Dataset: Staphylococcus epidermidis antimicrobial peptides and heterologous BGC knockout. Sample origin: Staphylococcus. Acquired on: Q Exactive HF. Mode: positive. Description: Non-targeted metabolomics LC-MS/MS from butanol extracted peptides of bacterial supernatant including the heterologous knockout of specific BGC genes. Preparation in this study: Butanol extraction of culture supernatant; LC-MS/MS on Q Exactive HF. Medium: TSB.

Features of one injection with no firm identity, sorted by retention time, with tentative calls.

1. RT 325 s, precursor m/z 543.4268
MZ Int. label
543.427 100 precursor
235.119 65 C11H15N4O2+
110.072 17 C5H8N3+
303.312 8 C16H39N4O+
70.066 7 C4H8N+
528.605 5
57.071 5 C4H9+
166.061 5 C7H8N3O2+
162.101 5
85.101 4 C6H13+
-> Tentative composition C32H55N4O3+.

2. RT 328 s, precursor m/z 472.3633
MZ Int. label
91.055 100 C7H7+
71.086 76 C5H11+
57.071 48 C4H9+
136.062 31
216.887 31
87.044 16 C4H7O2+
89.060 15
59.050 14 C3H7O+
216.913 11
303.341 9
-> Tentative composition C26H50NO6+.

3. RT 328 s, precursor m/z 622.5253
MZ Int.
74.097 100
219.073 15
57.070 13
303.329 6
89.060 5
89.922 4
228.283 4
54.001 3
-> By mass alone: 74.097 C4H12N+, 57.070 C4H9+. Ranked ion formulas (unconfirmed): C34H72NO8+ 0.69. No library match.
